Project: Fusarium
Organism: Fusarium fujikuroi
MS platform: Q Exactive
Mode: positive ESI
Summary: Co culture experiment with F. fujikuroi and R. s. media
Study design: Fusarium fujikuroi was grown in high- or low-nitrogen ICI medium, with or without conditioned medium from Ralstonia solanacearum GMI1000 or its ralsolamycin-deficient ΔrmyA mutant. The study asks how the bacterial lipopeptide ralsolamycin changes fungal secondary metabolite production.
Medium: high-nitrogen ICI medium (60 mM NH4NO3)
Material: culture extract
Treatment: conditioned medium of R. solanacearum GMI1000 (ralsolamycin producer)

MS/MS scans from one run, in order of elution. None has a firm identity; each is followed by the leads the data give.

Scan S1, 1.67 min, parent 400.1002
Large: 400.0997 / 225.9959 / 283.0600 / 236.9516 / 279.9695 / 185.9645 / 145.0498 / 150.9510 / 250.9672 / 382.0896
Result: Unassigned.

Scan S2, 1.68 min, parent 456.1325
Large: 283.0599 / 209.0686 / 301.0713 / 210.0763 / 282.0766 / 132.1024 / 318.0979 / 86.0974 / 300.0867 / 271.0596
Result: Small ions: 132.1024 C6H14NO2+.

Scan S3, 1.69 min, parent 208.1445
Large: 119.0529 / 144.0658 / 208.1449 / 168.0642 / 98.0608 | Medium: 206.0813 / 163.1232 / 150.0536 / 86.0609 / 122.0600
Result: Losses from the precursor: CH3NO to 163.1232. Small ions: 163.1232 C10H15N2+, 98.0608 C5H8NO+, 86.0609 C4H8NO+.

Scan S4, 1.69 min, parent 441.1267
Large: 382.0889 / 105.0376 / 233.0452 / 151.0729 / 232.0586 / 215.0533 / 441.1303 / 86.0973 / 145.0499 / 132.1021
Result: Small ions: 132.1021 C6H14NO2+, 86.0973 C5H12N+. Often a marker: 86.0973 (leucine or isoleucine immonium); isomers are possible.

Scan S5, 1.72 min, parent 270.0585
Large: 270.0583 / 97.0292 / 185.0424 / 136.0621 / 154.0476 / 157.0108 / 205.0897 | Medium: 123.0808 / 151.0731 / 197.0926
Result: Small ions: 136.0621 C5H6N5+, 97.0292 C5H5O2+. Often a marker: 136.0621 (protonated adenine); isomers are possible.

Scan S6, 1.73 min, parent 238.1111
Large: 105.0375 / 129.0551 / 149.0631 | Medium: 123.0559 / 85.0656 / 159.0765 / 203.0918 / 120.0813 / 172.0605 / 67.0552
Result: Ranked ion formulas (unconfirmed): C9H20NO4S+ (score 0.14, explains 58%). Small ions: 120.0813 C8H10N+, 85.0656 C5H9O+.

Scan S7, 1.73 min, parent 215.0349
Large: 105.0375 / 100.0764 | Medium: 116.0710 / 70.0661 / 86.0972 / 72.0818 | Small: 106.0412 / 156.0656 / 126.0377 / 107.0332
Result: Not annotated.

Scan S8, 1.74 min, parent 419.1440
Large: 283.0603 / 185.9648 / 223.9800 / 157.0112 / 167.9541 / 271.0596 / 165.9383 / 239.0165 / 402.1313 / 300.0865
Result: Not annotated.
